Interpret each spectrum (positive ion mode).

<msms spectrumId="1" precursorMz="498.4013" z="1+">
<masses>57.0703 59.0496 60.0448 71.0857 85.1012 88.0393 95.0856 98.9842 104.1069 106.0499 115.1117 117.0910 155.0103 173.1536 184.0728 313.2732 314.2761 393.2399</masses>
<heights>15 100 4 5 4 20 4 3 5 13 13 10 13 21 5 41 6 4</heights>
<assignment>"C4H9+" "C3H7O+" "" "C5H11+" "" "" "" "" "" "" "C7H15O+" "C6H13O2+" "" "C10H21O2+" "" "" "" ""</assignment>
</msms>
Ion formula probably C25H56NO8+. Likely class: Organooxygen compounds. This scan alone may not settle the call. Observed at 381 s.

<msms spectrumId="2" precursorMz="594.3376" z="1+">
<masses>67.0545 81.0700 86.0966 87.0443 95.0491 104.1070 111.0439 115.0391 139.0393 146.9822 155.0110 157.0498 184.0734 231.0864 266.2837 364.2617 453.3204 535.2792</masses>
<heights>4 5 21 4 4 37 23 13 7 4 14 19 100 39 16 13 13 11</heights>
<assignment>"C5H7+" "C6H9+" "C5H12N+" "C4H7O2+" "C6H7O+" "C5H14NO+" "C6H7O2+" "C5H7O3+" "C7H7O3+" "" "C3H8O5P+" "C7H9O4+" "C5H15NO4P+" "C10H15O6+" "C18H36N+" "C18H39NO4P+" "C26H45O6+" ""</assignment>
</msms>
Ion formula probably C28H53NO10P+. This scan alone may not settle the call. Observed at 389 s.

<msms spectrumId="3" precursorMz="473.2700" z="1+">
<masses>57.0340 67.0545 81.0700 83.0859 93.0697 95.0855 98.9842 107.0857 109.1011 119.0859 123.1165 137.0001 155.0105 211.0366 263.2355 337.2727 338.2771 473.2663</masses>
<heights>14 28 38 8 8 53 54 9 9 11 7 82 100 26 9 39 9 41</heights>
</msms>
Fragments with one fitting formula: 123.1165 C9H15+, 119.0859 C9H11+, 109.1011 C8H13+, 107.0857 C8H11+, 95.0855 C7H11+, 93.0697 C7H9+, 83.0859 C6H11+, 81.0700 C6H9+, 67.0545 C5H7+, 57.0340 C3H5O+. Observed at 387 s.

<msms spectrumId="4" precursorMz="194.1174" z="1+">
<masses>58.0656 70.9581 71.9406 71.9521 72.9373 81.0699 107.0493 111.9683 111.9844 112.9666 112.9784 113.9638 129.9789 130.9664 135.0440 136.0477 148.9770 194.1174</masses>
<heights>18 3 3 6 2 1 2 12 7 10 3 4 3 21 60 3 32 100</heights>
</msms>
Tentatively (4-carboxyphenyl)methyl-trimethylazanium, C[N+](C)(C)Cc1ccc(C(=O)O)cc1 (C11H16NO2, [M]+). Observed at 382 s.

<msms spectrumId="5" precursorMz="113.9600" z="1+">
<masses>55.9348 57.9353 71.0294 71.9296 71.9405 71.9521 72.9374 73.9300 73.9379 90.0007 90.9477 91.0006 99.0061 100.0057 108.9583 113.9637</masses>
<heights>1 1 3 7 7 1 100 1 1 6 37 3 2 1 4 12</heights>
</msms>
Likely inorganic or metal-containing ion. Observed at 385 s.

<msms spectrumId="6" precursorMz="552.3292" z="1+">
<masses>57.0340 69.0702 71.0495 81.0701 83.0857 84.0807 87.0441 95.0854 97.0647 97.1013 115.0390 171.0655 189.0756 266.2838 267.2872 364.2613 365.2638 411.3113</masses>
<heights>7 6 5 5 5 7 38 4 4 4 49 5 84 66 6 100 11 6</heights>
<assignment>"C3H5O+" "C5H9+" "C4H7O+" "C6H9+" "C6H11+" "C5H10N+" "C4H7O2+" "C7H11+" "" "C7H13+" "C5H7O3+" "C8H11O4+" "C8H13O5+" "C18H36N+" "" "C18H39NO4P+" "" "C24H43O5+"</assignment>
</msms>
Ion formula probably C26H51NO9P+. Observed at 391 s.

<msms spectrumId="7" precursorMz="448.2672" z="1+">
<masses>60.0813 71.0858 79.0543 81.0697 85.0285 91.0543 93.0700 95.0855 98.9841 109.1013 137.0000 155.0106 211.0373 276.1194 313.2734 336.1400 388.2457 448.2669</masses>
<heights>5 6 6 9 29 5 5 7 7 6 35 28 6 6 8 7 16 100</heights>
<assignment>"C3H10N+" "C5H11+" "C6H7+" "C6H9+" "C4H5O2+" "C7H7+" "C7H9+" "C7H11+" "" "C8H13+" "" "" "" "" "C19H37O3+" "" "C21H35NNaO4+ loss of C2H4O2" "C23H39NNaO6+ (precursor)"</assignment>
</msms>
Ion formula probably C23H39NNaO6+. This scan alone may not settle the call. Observed at 388 s.

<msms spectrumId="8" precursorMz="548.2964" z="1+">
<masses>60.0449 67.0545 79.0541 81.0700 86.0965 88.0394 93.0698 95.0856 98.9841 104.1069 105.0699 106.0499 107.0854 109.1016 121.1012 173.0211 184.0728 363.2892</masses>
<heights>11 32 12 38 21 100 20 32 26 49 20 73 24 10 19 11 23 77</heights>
<assignment>"C2H6NO+" "C5H7+" "C6H7+" "C6H9+" "C5H12N+" "C3H6NO2+" "C7H9+" "C7H11+" "H4O4P+" "C5H14NO+" "C8H9+" "C3H8NO3+" "C8H11+" "C8H13+" "C9H13+" "C3H10O6P+" "C5H15NO4P+" "C23H39O3+"</assignment>
</msms>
Tentatively the lipid LPS 20:3 (C26H46NO9P, [M+H]+). Observed at 382 s.

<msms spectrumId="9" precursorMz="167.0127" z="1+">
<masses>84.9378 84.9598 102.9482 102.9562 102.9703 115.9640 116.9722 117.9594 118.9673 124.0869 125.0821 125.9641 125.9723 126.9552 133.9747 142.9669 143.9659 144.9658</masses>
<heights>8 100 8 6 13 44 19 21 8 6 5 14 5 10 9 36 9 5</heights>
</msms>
Likely inorganic or metal-containing ion. Observed at 383 s.

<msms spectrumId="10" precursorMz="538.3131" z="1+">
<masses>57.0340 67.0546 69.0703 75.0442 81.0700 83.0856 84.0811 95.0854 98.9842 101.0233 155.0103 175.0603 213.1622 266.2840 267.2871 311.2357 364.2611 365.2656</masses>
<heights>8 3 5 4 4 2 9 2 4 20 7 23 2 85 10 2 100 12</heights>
<assignment>"C3H5O+" "" "C5H9+" "C3H7O2+" "C6H9+" "" "C5H10N+" "" "" "C4H5O3+" "C3H8O5P+" "C7H11O5+" "" "C18H36N+" "" "" "C18H39NO4P+" ""</assignment>
</msms>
Tentatively the lipid PE O-20:2;O2 (C25H48NO9P, [M+H]+). Observed at 390 s.

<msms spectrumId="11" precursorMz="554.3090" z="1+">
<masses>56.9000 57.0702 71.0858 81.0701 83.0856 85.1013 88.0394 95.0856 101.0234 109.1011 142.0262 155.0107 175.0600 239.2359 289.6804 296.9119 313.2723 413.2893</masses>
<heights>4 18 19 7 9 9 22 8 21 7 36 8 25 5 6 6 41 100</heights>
<assignment>"" "C4H9+" "C5H11+" "C6H9+" "C6H11+" "C6H13+" "C3H6NO2+" "C7H11+" "C4H5O3+" "C8H13+" "C2H9NO4P+" "C3H8O5P+" "C7H11O5+" "C16H31O+" "" "" "" "C23H41O6+"</assignment>
</msms>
Likely the lipid PE 20:1;O2 (C25H48NO10P, [M+H]+). Observed at 382 s.

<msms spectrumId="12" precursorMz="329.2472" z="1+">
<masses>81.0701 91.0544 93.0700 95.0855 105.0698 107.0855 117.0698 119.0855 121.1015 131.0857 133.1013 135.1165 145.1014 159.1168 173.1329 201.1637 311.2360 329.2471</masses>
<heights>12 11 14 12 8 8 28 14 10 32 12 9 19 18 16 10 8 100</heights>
<assignment>"C6H9+" "C7H7+" "C7H9+" "C7H11+" "C8H9+" "C8H11+" "C9H9+" "C9H11+" "C9H13+" "C10H11+" "C10H13+" "C10H15+" "C11H13+" "C12H15+" "C13H17+" "C15H21+" "C22H31O+ loss of H2O" "C22H33O2+ (precursor)"</assignment>
</msms>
Likely the lipid FA 22:5;O (C22H34O3, [M+H-H2O]+). Observed at 386 s.

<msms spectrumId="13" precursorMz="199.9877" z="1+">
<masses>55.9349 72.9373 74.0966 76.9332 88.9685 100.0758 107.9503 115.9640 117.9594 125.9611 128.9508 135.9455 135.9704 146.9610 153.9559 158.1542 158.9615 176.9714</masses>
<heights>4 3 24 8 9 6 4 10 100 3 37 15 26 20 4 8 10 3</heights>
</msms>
Likely inorganic or metal-containing ion. Observed at 386 s.

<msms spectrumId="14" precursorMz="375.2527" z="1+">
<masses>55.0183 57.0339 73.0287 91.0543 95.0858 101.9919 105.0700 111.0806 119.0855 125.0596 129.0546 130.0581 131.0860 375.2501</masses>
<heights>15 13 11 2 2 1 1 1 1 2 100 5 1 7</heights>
<assignment>"C3H3O+" "C3H5O+" "C3H5O2+" "" "" "" "" "" "" "" "C6H9O3+" "" "" "C23H35O4+ (precursor)"</assignment>
</msms>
Ion formula probably C23H35O4+. This scan alone may not settle the call. Observed at 391 s.

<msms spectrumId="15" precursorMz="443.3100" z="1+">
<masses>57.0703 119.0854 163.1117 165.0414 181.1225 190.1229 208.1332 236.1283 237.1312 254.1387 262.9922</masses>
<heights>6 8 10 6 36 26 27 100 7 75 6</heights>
<assignment>"C4H9+" "C9H11+" "C11H15O+" "" "C11H17O2+" "C12H16NO+" "C12H18NO2+" "C13H18NO3+" "" "C13H20NO4+" ""</assignment>
</msms>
Ion formula probably C23H43N2O6+. This ion alone may not settle the call. Observed at 389 s.

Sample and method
Species: Mus musculus
Mass spectrometer: Q Exactive
Preparation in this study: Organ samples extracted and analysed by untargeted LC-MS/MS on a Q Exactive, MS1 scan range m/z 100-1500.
Sex: female
Material: lung
Title: ABX 3D Mouse Plates 22-28
